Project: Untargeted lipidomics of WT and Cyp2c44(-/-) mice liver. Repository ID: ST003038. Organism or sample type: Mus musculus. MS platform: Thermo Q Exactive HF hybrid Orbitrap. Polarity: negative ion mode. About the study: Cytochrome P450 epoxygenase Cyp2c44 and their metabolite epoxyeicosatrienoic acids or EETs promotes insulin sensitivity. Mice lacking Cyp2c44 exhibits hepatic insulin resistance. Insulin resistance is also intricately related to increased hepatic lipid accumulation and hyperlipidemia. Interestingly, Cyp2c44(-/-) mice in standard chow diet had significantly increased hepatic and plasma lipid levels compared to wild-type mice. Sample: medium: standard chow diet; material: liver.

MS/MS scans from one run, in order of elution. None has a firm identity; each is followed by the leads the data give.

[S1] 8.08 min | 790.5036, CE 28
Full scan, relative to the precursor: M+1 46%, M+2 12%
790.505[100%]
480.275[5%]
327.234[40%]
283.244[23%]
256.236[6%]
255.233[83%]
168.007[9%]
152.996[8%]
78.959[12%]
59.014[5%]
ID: Likely formula C44H74NO9P ([M-H]-, ion C44H73NO9P-). Class: Glycerophospholipids. (p = 0.84).
Candidates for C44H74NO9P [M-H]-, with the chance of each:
- CCC=CCC=CCC=CCC=CCC=CCC=CCCC(=O)OC(COC(=O)CCCCCCCCCCCCCCC)COP(=O)(O)OCCNC=O (in silico), p=0.09
- CCC=CCC=CCC=CCC=CCC=CCC=CCCC(=O)OCC(COP(=O)(O)OCCNC(=O)CCCCCCCCCCCCC)OC(=O)CC, p=0.03
- something else, p=0.88
Fragment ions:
- 790.505 = precursor
- 327.234 = C22H31O2-
- 283.244 = C21H31-
- 255.233 = C16H31O2-
- 168.007 = C3H7NO5P-
- 152.996 = C3H6O5P-
- 78.959 = O3P-
- 59.014 = C2H3O2-

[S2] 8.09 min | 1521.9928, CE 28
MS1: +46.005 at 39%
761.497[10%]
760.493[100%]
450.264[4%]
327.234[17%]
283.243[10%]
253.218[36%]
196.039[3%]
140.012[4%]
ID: The ion is C86H143N2O16P2-. Another ion of the same compound would help confirm this. Some main peaks are unassigned, so the spectrum may be mixed.

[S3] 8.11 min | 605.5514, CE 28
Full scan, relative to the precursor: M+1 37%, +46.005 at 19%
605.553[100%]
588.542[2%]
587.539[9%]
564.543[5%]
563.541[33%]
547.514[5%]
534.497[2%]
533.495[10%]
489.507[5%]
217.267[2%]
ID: Ion formula probably C39H73O4-. This scan alone may not settle the call. (p = 0.78).
Fragment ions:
- 605.553 = precursor
- 563.541 = C37H71O3- (loss of C2H2O)
- 533.495 = C35H65O3- (loss of C4H8O)
- 489.507 = C34H65O- (loss of C5H8O3)

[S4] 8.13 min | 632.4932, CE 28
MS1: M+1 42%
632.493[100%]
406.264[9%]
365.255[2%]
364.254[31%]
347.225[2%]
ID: Likely formula C35H71NO6S ([M-H]-, ion C35H70NO6S-). (p = 0.83).
Candidates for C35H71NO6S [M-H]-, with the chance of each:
- CC(C)CCCCCCCCCCCCC(O)C(CS(=O)(=O)O)NC(=O)CC(O)CCCCCCCCCCCC(C)C (in silico), p=0.19
- something else, p=0.81
Fragment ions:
- 632.493 = precursor
- 406.264 = C20H40NO5S-
- 364.254 = C18H38NO4S-
- 347.225 = C18H35O4S-

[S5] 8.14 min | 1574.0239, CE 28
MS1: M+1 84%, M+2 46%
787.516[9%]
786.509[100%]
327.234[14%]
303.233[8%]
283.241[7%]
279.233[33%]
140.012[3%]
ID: The ion is C90H147N2O16P2-. Another ion of the same compound would help confirm this. Some main peaks are unassigned, so the spectrum may be mixed.

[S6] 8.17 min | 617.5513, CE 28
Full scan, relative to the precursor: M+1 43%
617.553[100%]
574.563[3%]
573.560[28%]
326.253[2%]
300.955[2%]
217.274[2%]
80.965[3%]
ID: Ion formula probably C40H73O4-. This scan alone may not settle the call. (p = 0.84).
Candidates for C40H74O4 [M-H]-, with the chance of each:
- 2-[(Z)-hexadec-7-enyl]-3-[(Z)-icos-11-enyl]butanedioic acid, CCCCCCCCC=CCCCCCCCCCCC(C(=O)O)C(CCCCCCC=CCCCCCCCC)C(=O)O, p=0.20
- something else, p=0.80
Fragment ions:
- 617.553 = precursor
- 573.560 = C39H73O2- (loss of CO2)

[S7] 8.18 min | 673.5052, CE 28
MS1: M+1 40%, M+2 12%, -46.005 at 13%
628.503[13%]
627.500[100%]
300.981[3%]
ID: Ion formula probably C41H69O7-. (p = 0.83).
Fragment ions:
- 627.500 = C40H67O5- (loss of CH2O2)

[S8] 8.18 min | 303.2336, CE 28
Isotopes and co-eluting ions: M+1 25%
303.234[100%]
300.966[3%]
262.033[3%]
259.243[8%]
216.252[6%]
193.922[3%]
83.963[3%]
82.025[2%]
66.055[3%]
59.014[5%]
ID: Ion formula probably C20H31O2-. Possibly formed in the source.

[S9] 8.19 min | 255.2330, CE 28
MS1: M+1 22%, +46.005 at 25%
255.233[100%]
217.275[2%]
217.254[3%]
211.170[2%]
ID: Ion formula probably C16H31O2-.

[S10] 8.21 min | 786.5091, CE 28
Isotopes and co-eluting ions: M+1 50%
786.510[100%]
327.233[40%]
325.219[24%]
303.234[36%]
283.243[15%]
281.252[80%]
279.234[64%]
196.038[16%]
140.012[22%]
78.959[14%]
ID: Likely formula C43H76NO8P ([M+Na-2H]-, ion C43H74NNaO8P-). Another ion of the same compound would help confirm this. (p = 0.74).
Fragment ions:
- 786.510 = precursor
- 327.233 = C22H31O2-
- 325.219 = C22H29O2-
- 303.234 = C20H31O2-
- 283.243 = C21H31-
- 279.234 = C18H31O2-
- 78.959 = O3P-

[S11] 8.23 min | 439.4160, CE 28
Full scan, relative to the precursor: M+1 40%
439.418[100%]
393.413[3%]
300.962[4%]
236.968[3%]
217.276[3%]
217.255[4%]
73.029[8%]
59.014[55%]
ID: Ion formula probably C28H55O3-. (p = 0.81).
Fragment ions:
- 439.418 = precursor
- 73.029 = C3H5O2-
- 59.014 = C2H3O2-

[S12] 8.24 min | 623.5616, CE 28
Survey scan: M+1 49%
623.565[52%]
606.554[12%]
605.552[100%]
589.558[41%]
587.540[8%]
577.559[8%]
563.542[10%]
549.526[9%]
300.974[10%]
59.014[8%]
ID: Ion formula probably C39H75O5-. This scan alone may not settle the call. (p = 0.69).
Fragment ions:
- 623.565 = precursor
- 605.552 = C39H73O4- (loss of H2O)
- 587.540 = C39H71O3- (loss of 2 H2O)
- 577.559 = C38H73O3- (loss of CH2O2)
- 563.542 = C37H71O3- (loss of C2H4O2)
- 549.526 = C36H69O3- (loss of C3H6O2)
- 59.014 = C2H3O2-

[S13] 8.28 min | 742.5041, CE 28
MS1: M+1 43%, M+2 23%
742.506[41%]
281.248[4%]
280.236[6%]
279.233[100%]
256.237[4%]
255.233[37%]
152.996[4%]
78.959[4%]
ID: Likely formula C40H74NO9P ([M-H]-, ion C40H73NO9P-). Class: Glycerophospholipids. (p = 0.80).
Candidates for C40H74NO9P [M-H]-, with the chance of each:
- CCCCCC=CCC=CCCCCCCCC(=O)OC(COC(=O)CCCCCCCCCCCCCCC)COP(=O)(O)OCCNC=O (in silico), p=0.16
- something else, p=0.84
Fragment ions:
- 742.506 = precursor
- 281.248 = C18H33O2-
- 279.233 = C18H31O2-
- 255.233 = C16H31O2-
- 152.996 = C3H6O5P-
- 78.959 = O3P-

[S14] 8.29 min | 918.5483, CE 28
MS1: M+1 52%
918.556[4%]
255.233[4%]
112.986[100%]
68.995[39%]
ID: Ion formula probably C48H82NNaO12P-. Another ion of the same compound would help confirm this. (p = 0.76).
Fragment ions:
- 918.556 = precursor
- 112.986 = C2H2NaO4-
- 68.995 = CH2NaO2-

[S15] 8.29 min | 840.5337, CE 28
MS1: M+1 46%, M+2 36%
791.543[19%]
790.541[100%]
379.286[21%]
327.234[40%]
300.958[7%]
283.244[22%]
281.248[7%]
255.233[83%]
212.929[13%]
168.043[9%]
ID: Ion formula probably C46H80ClNO8P-. (p = 0.65).
Fragment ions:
- 379.286 = C23H39O4-
- 327.234 = C22H31O2-
- 283.244 = C21H31-
- 281.248 = C18H33O2-
- 255.233 = C16H31O2-

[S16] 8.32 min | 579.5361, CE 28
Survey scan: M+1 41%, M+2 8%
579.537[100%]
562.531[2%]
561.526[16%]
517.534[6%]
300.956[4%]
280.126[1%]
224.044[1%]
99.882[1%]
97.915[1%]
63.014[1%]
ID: The ion is C37H71O4-. This scan alone may not settle the call. (p = 0.91).
Fragment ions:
- 579.537 = precursor
- 561.526 = C37H69O3- (loss of H2O)

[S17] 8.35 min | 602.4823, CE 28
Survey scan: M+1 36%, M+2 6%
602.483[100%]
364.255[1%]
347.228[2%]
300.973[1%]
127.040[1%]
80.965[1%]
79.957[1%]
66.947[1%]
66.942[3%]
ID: Ion formula probably C34H68NO5S-. This scan alone may not settle the call. (p = 0.69).
Candidates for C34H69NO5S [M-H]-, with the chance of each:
- CCCCCCCCCCCCCCCC(=O)NC(CS(=O)(=O)O)C(O)CCCCCCCCCCCCCCC, p=0.10
- something else, p=0.90
Fragment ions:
- 602.483 = precursor
- 364.255 = C18H38NO4S-
- 347.228 = C18H35O4S-
- 127.040 = C6H7O3-
- 80.965 = HO3S-

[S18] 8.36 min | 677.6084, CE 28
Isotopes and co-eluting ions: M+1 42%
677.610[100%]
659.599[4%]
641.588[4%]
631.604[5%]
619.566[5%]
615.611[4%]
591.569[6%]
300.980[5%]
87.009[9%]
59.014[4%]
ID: Mass differences fit H2O to 659.599, 2 H2O to 641.588, CH2O2 to 631.604. Fragments with one fitting formula: 87.009 C3H3O3-, 59.014 C2H3O2-.

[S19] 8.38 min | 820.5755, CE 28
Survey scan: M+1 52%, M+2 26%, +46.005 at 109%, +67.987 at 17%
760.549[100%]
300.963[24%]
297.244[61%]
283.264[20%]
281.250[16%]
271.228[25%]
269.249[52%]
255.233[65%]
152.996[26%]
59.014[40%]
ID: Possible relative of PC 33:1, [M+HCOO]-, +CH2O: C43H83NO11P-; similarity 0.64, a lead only. Fragments with one fitting formula: 59.014 C2H3O2-.

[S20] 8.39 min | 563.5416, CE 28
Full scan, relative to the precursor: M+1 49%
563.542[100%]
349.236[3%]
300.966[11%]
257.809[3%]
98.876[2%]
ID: Likely inorganic or metal-containing ion. (p = 0.65)

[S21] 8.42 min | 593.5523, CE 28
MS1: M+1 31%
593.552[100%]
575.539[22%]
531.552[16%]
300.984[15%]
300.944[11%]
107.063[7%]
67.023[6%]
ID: A weak lead: FA 38:1;O2, C38H74O4, [M-H]-.

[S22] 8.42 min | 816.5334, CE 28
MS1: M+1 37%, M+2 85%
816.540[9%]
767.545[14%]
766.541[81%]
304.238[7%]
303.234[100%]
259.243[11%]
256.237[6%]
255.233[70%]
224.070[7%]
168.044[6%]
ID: Probably PC 36:4, C44H80NO8P, as [M+Cl]-. (p = 0.75).
Fragment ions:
- 816.540 = precursor
- 303.234 = C20H31O2-
- 259.243 = C19H31-
- 255.233 = C16H31O2-

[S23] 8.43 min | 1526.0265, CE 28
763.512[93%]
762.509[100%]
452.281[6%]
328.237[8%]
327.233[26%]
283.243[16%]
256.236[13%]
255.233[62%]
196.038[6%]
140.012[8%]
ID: The ion is C86H147N2O16P2-. Another ion of the same compound would help confirm this. Some main peaks are unassigned, so the spectrum may be mixed.

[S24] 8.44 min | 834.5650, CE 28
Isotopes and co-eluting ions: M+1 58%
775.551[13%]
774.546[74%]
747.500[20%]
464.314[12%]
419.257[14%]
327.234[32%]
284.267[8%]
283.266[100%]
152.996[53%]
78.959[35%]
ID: The ion is C47H81NO9P-. Class: Glycerophospholipids. (p = 1.00).
Fragment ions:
- 774.546 = C45H77NO7P- (loss of C2H4O2)
- 747.500 = C43H72O8P- (loss of C4H9NO)
- 464.314 = C23H47NO6P-
- 419.257 = C21H40O6P-
- 327.234 = C22H31O2-
- 152.996 = C3H6O5P-
- 78.959 = O3P-

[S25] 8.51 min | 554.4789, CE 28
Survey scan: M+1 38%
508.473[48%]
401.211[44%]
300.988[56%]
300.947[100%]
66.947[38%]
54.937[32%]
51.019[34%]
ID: Ion formula probably C33H64NO5-. Some main peaks are unassigned, so the spectrum may be mixed.

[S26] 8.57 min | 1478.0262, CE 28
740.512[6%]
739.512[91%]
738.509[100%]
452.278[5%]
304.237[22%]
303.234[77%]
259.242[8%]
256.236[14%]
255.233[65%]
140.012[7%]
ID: Ion formula probably C82H147N2O16P2-. Another ion of the same compound would help confirm this. Some main peaks are unassigned, so the spectrum may be mixed.

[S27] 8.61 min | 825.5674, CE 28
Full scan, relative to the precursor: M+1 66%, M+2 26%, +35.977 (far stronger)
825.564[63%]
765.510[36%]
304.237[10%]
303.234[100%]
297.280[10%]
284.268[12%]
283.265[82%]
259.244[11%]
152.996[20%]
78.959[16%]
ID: Ion formula probably C46H82O10P-. (p = 0.50).
Fragment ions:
- 825.564 = precursor
- 765.510 = C43H74O9P- (loss of C3H8O)
- 303.234 = C20H31O2-
- 297.280 = C19H37O2-
- 283.265 = C18H35O2-
- 259.244 = C19H31-
- 152.996 = C3H6O5P-
- 78.959 = O3P-

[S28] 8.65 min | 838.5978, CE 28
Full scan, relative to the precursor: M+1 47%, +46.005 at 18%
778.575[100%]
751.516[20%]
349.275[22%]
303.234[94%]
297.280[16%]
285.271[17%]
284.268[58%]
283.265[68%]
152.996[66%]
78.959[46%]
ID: Likely formula C46H84NO7P ([M+HCOO]-, ion C47H85NO9P-). Class: Glycerophospholipids. This scan alone may not settle the call. (p = 0.88).
Fragment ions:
- 778.575 = C45H81NO7P- (loss of C2H4O2)
- 751.516 = C42H74NO8P-•
- 349.275 = C22H37O3-
- 303.234 = C20H31O2-
- 297.280 = C19H37O2-
- 283.265 = C18H35O2-
- 152.996 = C3H6O5P-
- 78.959 = O3P-

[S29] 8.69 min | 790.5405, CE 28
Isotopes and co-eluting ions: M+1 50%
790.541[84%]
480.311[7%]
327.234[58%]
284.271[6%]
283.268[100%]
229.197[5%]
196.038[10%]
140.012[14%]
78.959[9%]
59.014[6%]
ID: The ion is C45H77NO8P-.

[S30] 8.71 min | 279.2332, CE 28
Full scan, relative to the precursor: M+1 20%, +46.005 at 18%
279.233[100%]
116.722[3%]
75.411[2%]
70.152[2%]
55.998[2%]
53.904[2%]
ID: Ion formula probably C18H31O2-. This scan alone may not settle the call.
